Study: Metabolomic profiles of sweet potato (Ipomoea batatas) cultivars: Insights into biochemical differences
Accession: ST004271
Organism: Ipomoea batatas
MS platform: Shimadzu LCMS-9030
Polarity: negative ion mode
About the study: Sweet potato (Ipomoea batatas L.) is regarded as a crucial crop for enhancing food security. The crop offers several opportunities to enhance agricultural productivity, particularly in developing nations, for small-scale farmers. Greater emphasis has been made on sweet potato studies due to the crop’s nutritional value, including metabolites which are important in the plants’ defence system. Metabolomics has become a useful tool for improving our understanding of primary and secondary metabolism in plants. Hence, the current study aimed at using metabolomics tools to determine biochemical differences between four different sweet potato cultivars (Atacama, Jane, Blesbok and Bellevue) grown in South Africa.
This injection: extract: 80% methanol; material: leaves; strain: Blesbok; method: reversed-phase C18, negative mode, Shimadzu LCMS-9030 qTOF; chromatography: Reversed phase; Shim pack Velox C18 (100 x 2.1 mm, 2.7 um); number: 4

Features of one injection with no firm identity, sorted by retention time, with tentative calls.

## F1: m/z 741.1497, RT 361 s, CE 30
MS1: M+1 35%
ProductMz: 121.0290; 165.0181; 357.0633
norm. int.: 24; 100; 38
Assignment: Ion formula probably C38H29O16-. A better scan would help confirm this.

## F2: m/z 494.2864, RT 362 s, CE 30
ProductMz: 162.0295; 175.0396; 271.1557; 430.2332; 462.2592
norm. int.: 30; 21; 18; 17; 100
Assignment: Ion formula probably C27H41O8-. What was isolated is the M+1 isotope of that ion.

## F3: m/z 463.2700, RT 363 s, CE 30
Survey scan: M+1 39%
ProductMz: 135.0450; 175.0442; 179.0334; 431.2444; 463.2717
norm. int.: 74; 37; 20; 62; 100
assignment: C8H7O2-; -; -; C25H35O6-; C26H39O7- (precursor)
Assignment: Ion formula probably C26H39O7-. A better scan would help confirm this. Confidence 0.80.

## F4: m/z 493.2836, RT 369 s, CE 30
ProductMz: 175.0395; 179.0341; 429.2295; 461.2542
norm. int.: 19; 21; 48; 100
assignment: C10H7O3-; C9H7O4-; C25H33O6-; C26H37O7-
Assignment: Likely formula C27H42O8 ([M-H]-, ion C27H41O8-). Confidence 0.72.

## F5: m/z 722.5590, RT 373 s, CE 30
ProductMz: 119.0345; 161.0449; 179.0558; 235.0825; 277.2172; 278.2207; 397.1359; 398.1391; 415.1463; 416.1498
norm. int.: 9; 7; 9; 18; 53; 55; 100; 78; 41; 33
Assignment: Not annotated. The spectrum may be mixed.

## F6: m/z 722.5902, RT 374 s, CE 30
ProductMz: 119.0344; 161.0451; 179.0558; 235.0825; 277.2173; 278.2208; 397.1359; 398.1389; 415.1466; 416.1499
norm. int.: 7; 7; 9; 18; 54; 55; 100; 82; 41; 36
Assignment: No confident match or formula. The spectrum may be mixed.

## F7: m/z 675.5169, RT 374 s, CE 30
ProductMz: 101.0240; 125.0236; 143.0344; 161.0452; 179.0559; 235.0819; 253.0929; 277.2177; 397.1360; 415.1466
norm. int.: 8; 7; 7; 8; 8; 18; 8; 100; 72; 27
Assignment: By mass alone: 101.0240 C4H5O3-. The spectrum may be mixed.

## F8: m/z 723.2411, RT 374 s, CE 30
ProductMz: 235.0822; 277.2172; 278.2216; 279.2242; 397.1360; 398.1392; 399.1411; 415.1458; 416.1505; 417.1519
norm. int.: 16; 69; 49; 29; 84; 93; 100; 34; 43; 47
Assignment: Unknown. The spectrum may be mixed.

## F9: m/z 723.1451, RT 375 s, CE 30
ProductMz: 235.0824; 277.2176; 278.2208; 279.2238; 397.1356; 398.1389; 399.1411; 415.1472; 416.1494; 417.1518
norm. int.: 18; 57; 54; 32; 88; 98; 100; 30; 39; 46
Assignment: Not annotated. The spectrum may be mixed.

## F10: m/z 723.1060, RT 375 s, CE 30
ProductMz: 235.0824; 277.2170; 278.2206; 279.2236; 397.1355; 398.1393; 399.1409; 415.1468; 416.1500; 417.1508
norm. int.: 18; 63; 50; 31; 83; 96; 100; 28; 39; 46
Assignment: Not annotated. The spectrum may be mixed.

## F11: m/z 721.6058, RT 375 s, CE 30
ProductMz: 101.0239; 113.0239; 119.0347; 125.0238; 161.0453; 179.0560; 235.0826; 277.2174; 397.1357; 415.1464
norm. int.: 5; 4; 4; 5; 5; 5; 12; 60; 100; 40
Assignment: Likely multiply charged ion. This ion alone may not settle the call. Confidence 0.90. The spectrum may be mixed.

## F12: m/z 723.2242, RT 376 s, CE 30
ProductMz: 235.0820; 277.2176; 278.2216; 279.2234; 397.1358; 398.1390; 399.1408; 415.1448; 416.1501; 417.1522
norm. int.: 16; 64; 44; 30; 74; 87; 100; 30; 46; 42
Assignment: Not annotated. The spectrum may be mixed.

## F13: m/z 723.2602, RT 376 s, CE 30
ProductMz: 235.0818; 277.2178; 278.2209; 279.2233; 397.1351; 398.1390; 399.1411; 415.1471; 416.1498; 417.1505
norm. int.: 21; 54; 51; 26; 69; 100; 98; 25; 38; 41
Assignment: No annotation. The spectrum may be mixed.

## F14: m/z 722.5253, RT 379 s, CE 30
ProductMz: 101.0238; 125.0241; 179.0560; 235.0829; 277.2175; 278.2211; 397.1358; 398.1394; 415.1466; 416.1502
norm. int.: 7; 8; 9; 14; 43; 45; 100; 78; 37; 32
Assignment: Likely multiply charged ion. This ion alone may not settle the call. Confidence 0.90. The spectrum may be mixed.

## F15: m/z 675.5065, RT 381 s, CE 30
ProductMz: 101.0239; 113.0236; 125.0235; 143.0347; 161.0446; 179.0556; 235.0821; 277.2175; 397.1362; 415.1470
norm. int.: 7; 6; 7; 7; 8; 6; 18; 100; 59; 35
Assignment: By mass alone: 113.0236 C5H5O3-, 101.0239 C4H5O3-. The spectrum may be mixed.

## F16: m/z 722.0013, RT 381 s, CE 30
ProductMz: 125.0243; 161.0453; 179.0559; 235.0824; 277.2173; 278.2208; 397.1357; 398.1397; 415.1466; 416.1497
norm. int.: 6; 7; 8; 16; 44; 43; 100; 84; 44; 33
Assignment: By mass alone: 125.0243 C6H5O3-. The spectrum may be mixed.

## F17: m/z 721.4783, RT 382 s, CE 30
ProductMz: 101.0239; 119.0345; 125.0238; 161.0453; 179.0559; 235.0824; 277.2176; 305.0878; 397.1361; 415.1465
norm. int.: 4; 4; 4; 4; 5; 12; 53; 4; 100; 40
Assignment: Formula candidates: C36H70N2O10P- (score 0.20, explains 95%). The spectrum may be mixed.

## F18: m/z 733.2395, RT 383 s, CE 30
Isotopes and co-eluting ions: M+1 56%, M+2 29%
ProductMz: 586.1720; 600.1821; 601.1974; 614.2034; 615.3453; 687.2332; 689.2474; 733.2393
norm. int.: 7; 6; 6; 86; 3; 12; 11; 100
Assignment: Losses from the precursor: CO2 to 689.2474, CH2O2 to 687.2332. Formula candidates: C32H45O17S- (score 0.15, explains 93%); C35H42ClN2O13- (score 0.09, explains 93%).

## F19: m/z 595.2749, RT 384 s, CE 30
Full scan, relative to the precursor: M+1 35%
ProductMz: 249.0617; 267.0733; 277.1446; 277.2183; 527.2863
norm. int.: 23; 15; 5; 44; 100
assignment: C9H13O8-; -; C16H21O4-; -; C27H43O10-
Assignment: Ion formula probably C28H44NaO12-. This ion alone may not settle the call. Confidence 0.69.

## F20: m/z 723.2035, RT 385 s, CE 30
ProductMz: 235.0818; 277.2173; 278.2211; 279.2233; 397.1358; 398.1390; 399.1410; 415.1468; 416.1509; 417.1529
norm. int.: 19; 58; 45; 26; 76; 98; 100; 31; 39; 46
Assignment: Not annotated. The spectrum may be mixed.

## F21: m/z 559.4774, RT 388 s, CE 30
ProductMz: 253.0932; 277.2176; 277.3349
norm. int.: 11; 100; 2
assignment: -; C18H29O2-; -
Assignment: Tentatively CCC=CCC=CCC=CCCCCCCCC(=O)OC(CCCCCCCC)CCCCCCCCC(=O)O or a related isomer (C36H64O4, [M-H]-). Class: Fatty Acyls. Confidence 0.52. The spectrum may be mixed.
Candidates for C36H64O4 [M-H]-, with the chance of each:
- 30% CCC=CCC=CCC=CCCCCCCCC(=O)OC(CCCCCCCCCCCCCCC)CC(=O)O
- 7% CCC=CCC=CCC=CCCCCCCCC(=O)OC(CCCCCC)CCCCCCCCCCC(=O)O
- 6% CCC=CCC=CCC=CCCCCCCCC(=O)OC(CCCCCCCCC)CCCCCCCC(=O)O
- 4% CCC=CCC=CCC=CCCCCCCCC(=O)OC(CCCCCCCCCCCCCCCC)C(=O)O
- 3% CCC=CCC=CCC=CCCCCCCCC(=O)OC(CCCCCCCC)CCCCCCCCC(=O)O
- 50% not listed

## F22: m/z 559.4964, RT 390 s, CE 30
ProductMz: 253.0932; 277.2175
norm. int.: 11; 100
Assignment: Likely multiply charged ion. This ion alone may not settle the call. Confidence 0.90. The spectrum may be mixed.

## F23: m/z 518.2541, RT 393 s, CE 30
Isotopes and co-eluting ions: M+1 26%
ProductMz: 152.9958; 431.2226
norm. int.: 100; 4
assignment: C3H6O5P-; -
Assignment: [M-H]- of LPS 18:3, C24H42NO9P. Confidence 0.96.

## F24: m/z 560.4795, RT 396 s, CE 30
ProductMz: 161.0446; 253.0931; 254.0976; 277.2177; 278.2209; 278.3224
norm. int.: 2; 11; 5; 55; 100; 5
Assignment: Ion formula probably C36H63O4-. What was isolated is the M+1 isotope of that ion. The spectrum may be mixed.

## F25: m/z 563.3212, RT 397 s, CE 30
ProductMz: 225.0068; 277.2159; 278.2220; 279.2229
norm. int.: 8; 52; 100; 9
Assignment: Ion formula probably C27H49NO9P-. What was isolated is the M+1 isotope of that ion. The spectrum may be mixed.

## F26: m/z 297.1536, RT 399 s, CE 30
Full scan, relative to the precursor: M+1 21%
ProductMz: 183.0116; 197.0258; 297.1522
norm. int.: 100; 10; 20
assignment: C8H7O3S-; -; C16H25O3S- (precursor)
Assignment: Likely formula C16H26O3S ([M-H]-, ion C16H25O3S-). Confidence 0.99.
Candidates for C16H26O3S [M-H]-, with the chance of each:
- 19% 4-decan-3-ylbenzenesulfonic acid, CCCCCCCC(CC)c1ccc(S(=O)(=O)O)cc1
- 7% 4-decan-2-ylbenzenesulfonic acid, CCCCCCCCC(C)c1ccc(S(=O)(=O)O)cc1
- 5% 4-decylbenzenesulfonic acid, CCCCCCCCCCc1ccc(S(=O)(=O)O)cc1
- 4% 4-decan-5-ylbenzenesulfonic acid, CCCCCC(CCCC)c1ccc(S(=O)(=O)O)cc1
- 4% C10-LAS, CCCCCCC(CCC)c1ccc(S(=O)(=O)O)cc1
- 61% not listed

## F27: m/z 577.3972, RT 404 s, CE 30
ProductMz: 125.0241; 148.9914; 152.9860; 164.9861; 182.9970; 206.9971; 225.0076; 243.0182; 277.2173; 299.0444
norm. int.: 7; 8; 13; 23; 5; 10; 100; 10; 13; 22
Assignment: Likely multiply charged ion. This ion alone may not settle the call. Confidence 0.90. The spectrum may be mixed.

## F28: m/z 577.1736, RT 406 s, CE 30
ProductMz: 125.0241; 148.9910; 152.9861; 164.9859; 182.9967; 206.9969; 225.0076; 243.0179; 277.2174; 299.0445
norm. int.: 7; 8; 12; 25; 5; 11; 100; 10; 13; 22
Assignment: By mass alone: 125.0241 C6H5O3-. Formula candidates: C28H33O11S- (score 0.13, explains 100%). The spectrum may be mixed.

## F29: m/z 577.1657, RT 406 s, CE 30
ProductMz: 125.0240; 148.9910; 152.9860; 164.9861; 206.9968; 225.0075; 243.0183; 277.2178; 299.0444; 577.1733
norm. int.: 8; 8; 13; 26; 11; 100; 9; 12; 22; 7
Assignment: Formula candidates: C19H34N2O16P- (score 0.78, explains 100%); C30H29N2O8S- (score 0.20, explains 100%). If right, neutral C19H35N2O16P, [M-H]-. Under C19H34N2O16P-: peaks explained: 299.0444 C11H12N2O6P-, 277.2178 C18H29O2-, 243.0183 C8H8N2O5P-, 225.0075 C8H6N2O4P-, 125.0240 C6H5O3-. The spectrum may be mixed.

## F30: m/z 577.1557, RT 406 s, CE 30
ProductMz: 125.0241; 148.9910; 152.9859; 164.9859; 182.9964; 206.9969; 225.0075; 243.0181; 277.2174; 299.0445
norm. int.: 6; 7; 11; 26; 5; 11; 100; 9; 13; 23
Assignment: By mass alone: 125.0241 C6H5O3-. Formula candidates: C31H29O9S- (score 0.40, explains 100%). The spectrum may be mixed.

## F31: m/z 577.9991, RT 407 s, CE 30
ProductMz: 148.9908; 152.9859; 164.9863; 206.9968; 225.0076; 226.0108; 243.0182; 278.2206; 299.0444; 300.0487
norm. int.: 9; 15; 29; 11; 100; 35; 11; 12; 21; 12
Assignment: Likely multiply charged ion. This ion alone may not settle the call. Confidence 0.90. The spectrum may be mixed.

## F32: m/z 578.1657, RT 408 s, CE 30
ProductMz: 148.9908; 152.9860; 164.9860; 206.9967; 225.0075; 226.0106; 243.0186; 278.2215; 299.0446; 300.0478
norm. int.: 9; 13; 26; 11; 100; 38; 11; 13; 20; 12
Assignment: Likely multiply charged ion. This ion alone may not settle the call. Confidence 0.90. The spectrum may be mixed.

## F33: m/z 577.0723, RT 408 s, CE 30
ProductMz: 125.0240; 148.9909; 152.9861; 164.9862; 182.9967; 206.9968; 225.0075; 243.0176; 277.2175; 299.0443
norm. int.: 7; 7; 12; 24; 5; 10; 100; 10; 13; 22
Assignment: By mass alone: 125.0240 C6H5O3-. Formula candidates: C20H22N2O16P- (score 0.13, explains 92%); C18H25O19S- (score 0.08, explains 92%). The spectrum may be mixed.

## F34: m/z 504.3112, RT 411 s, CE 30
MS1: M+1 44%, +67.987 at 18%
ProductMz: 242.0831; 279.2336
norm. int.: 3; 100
assignment: -; C18H31O2-
Assignment: Likely formula C25H48NO7P ([M-H]-, ion C25H47NO7P-). Confidence 0.98.
Candidates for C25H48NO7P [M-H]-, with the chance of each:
- 13% CCCCCC=CCC=CCCCCCCCC(=O)OCC(O)COP(=O)(O)OCCN(C)C (in silico)
- 13% CCCCCC=CCC=CCCCCCCCC(=O)OC(CO)COP(=O)(O)OCCN(C)C
- 74% not listed
